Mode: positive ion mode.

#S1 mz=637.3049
581.242 39 C29H43O8P2+ (loss of C4H8)
337.023 40 C11H15O8P2+
315.195 34 C20H27O3+
191.179 100 C14H23+
187.112 41 C13H15O+
173.132 41
159.117 31
149.132 30 C11H17+
147.117 49
135.117 40
133.101 42
123.117 37
121.101 55
119.086 32 C9H11+
109.101 69 C8H13+
107.086 48 C8H11+
95.086 82 C7H11+
83.050 30 C5H7O+
81.070 58 C6H9+
74.097 40
69.070 29 C5H9+
57.071 39 C4H9+
Best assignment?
[M+H]+ of C33H50O8P2; best candidate, uncertain: CC(C)(C)c1ccc(OP2(=O)OCC3(CO2)COP(=O)(Oc2ccc(C(C)(C)C)cc2C(C)(C)C)OC3)c(C(C)(C)C)c1. A better scan would help confirm this. Retention time: 611 s.
Candidates for C33H50O8P2 [M+H]+, with the chance of each: CC(C)(C)c1ccc(OP2(=O)OCC3(CO2)COP(=O)(Oc2ccc(C(C)(C)C)cc2C(C)(C)C)OC3)c(C(C)(C)C)c1 (0.60); other (0.40)

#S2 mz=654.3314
343.224 44
341.209 40
321.182 30 C15H30O5P+
191.179 83 C14H23+
173.132 60
159.117 34
147.117 38
147.081 34 C10H11O+
145.101 29
135.117 34
133.101 40
123.117 35
121.101 51
119.086 35 C9H11+
109.101 66 C8H13+
107.086 48 C8H11+
95.086 82 C7H11+
93.070 34 C7H9+
81.070 55 C6H9+
74.097 100
69.071 36 C5H9+
57.071 38 C4H9+
What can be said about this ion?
Ion formula probably C33H54NO8P2+. This ion alone may not settle the call. Retention time: 611 s.

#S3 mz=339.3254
191.179 18
163.148 16 C12H19+ (loss of C10H24O2)
149.132 24 C11H17+ (loss of C11H26O2)
135.117 33
121.101 34
111.117 19 C8H15+
109.101 29 C8H13+
107.086 30 C8H11+
97.102 50 C7H13+
97.065 22 C6H9O+
95.086 54 C7H11+
93.070 26 C7H9+
85.102 46 C6H13+
83.086 66 C6H11+
81.070 50 C6H9+
76.076 39
71.086 77 C5H11+
69.070 73 C5H9+
67.055 23 C5H7+
58.066 39
57.071 100 C4H9+
55.055 32 C4H7+
Annotation?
[M+H-H2O]+ of C22H44O3; a weak lead is 8-hydroxydocosanoic acid, CCCCCCCCCCCCCCC(O)CCCCCCC(=O)O or something close to it. Likely class: Fatty Acyls. Retention time: 611 s.

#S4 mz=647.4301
329.210 28
269.190 50 C19H25O+
252.183 26
251.179 100 C19H23+
241.195 39 C18H25+
211.148 17 C16H19+
195.117 21 C15H15+
191.179 36 C14H23+
187.112 17 C13H15O+
173.132 19
145.101 28
135.117 17
133.101 25
131.086 20
123.117 19
121.101 32
119.086 18 C9H11+
109.101 28 C8H13+
107.086 39 C8H11+
95.086 31 C7H11+
81.070 26 C6H9+
74.097 42
What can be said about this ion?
Ion formula probably C41H59O6+. Retention time: 612 s.

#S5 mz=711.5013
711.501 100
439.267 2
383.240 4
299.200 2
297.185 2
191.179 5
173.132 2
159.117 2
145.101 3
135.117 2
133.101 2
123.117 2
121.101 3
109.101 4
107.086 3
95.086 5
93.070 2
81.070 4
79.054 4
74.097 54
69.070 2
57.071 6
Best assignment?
Small ions: 109.101 C8H13+, 95.086 C7H11+, 81.070 C6H9+, 74.097 C4H12N+. No confident formula. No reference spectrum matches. Retention time: 612 s.

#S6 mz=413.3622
149.133 14 C11H17+
135.117 21
125.096 11 C8H13O+
123.117 12
121.101 23
111.117 14 C8H15+
109.101 23 C8H13+
107.086 20 C8H11+
97.102 49 C7H13+
97.065 13 C6H9O+
95.086 47 C7H11+
93.070 17 C7H9+
85.102 31 C6H13+
83.086 71 C6H11+
81.070 50 C6H9+
71.086 58 C5H11+
70.074 12
69.070 100 C5H9+
67.055 22 C5H7+
57.071 83 C4H9+
57.034 26 C3H5O+
55.055 47 C4H7+
Annotation?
Ion formula C25H49O4+; adduct and structure open. Retention time: 613 s.

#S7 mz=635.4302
315.195 35
297.185 29 C20H25O2+
269.190 31 C19H25O+
255.210 35 C19H27+
251.179 36 C19H23+
229.159 43 C16H21O+
211.148 29 C16H19+
191.179 62 C14H23+
173.132 57
147.080 100 C10H11O+
135.117 32
133.101 35
123.117 35
121.101 39
119.086 29 C9H11+
109.101 79 C8H13+
107.086 41 C8H11+
107.049 45 C7H7O+
95.086 71 C7H11+
93.070 28 C7H9+
81.070 50 C6H9+
74.097 37
Which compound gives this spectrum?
Ion formula probably C40H59O6+. This ion alone may not settle the call. Retention time: 614 s.

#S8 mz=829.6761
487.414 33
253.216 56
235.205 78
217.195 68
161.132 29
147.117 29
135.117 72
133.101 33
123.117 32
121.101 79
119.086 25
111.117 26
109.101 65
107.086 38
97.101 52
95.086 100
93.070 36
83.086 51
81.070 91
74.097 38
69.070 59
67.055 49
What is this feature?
Small ions: 161.132 C12H17+, 119.086 C9H11+, 111.117 C8H15+, 109.101 C8H13+, 107.086 C8H11+, 97.101 C7H13+, 95.086 C7H11+, 93.070 C7H9+, 83.086 C6H11+, 81.070 C6H9+, 74.097 C4H12N+, 69.070 C5H9+. No confident formula. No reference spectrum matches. Retention time: 614 s.

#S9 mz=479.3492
479.349 100 precursor
217.025 7
173.133 2
135.117 3
133.101 4
133.086 7
123.117 3
121.101 5
119.086 3 C9H11+
109.101 6 C8H13+
107.086 5 C8H11+
105.070 3 C8H9+
97.101 3 C7H13+
95.086 9 C7H11+
93.070 4 C7H9+
89.060 15
83.086 3 C6H11+
81.070 8 C6H9+
74.097 7
69.070 5 C5H9+
67.055 4 C5H7+
57.071 3 C4H9+
Which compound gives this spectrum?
Likely formula C30H48O3 ([M+Na]+, ion C30H48NaO3+). Retention time: 615 s.

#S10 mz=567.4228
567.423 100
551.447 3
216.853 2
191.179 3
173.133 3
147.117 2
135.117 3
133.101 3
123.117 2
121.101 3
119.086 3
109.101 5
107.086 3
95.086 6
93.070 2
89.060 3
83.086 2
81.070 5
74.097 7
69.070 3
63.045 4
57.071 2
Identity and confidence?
Small ions: 119.086 C9H11+, 109.101 C8H13+, 107.086 C8H11+, 95.086 C7H11+, 93.070 C7H9+, 89.060 C4H9O2+, 83.086 C6H11+, 81.070 C6H9+, 74.097 C4H12N+. No confident formula. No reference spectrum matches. Retention time: 615 s.

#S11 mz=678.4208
375.214 4
363.250 4
361.235 4
357.203 8
345.240 4
343.225 4
264.167 20
263.164 100 C16H23O3+
191.179 6 C14H23+
175.075 6 C11H11O2+
161.060 7 C10H9O2+
149.060 8 C9H9O2+
123.044 18 C7H7O2+
121.101 4
109.101 6 C8H13+
107.086 5 C8H11+
95.086 6 C7H11+
86.097 5
81.070 5 C6H9+
74.097 24
57.071 4 C4H9+
55.055 4 C4H7+
Annotation?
Ion formula probably C37H60NO10+. A better scan would help confirm this. Retention time: 615 s.

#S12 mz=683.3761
683.371 37 precursor
665.474 13
363.251 9 C20H36NaO4+
331.225 10 C19H32NaO3+
285.146 42 C16H22NaO3+
191.179 23 C14H23+
173.132 12
147.117 13
135.117 12
133.101 11
123.117 11
121.101 17
119.086 11 C9H11+
109.101 20 C8H13+
107.086 14 C8H11+
95.086 29 C7H11+
93.070 12 C7H9+
81.070 21 C6H9+
74.097 100
69.070 11 C5H9+
67.055 11 C5H7+
57.071 16 C4H9+
Annotation?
Ion formula probably C37H56NaO10+. This ion alone may not settle the call. Retention time: 616 s.

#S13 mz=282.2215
282.221 100 precursor
267.210 2
211.132 5
197.132 2 C15H17+ (loss of C5H11N)
185.132 2 C14H17+ (loss of C6H11N)
183.117 2 C14H15+ (loss of C6H13N)
173.133 3
171.117 2
159.117 3
157.101 2
145.101 7
134.096 19 C9H12N+ (loss of C11H16)
133.101 2
131.086 3
123.117 2
121.101 2
119.086 2 C9H11+ (loss of C11H17N)
109.101 3 C8H13+ (loss of C12H15N)
95.086 5 C7H11+ (loss of C13H17N)
83.086 3 C6H11+ (loss of C14H17N)
81.070 3 C6H9+
69.070 2 C5H9+
What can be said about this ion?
Ion formula probably C20H28N+. Retention time: 617 s.

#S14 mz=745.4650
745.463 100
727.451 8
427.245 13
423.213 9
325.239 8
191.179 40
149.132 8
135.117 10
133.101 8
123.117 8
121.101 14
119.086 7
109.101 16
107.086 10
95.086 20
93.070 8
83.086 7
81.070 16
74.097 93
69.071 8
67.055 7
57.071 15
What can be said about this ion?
Small ions: 149.132 C11H17+, 119.086 C9H11+, 109.101 C8H13+, 107.086 C8H11+, 95.086 C7H11+, 93.070 C7H9+, 83.086 C6H11+, 81.070 C6H9+. No confident formula. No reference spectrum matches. Retention time: 617 s.

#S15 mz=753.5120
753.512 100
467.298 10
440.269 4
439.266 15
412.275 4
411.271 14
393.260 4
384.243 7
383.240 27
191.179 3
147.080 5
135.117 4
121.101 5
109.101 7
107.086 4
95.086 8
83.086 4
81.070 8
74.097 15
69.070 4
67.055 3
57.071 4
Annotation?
Small ions: 109.101 C8H13+, 107.086 C8H11+, 95.086 C7H11+, 83.086 C6H11+, 81.070 C6H9+, 74.097 C4H12N+, 69.070 C5H9+. No confident formula. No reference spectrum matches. Retention time: 618 s.

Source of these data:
Source given for the study: environmental samples
Acquired on: Q Exactive HF
Study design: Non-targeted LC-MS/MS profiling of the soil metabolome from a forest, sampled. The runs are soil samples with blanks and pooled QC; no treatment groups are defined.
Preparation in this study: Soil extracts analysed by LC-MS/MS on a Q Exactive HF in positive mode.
Setting: forest
Material: forest soil
Method: positive mode LC-MS/MS, Q Exactive HF
Data set: Tuebingen Forest Soil Meta-Metabolome
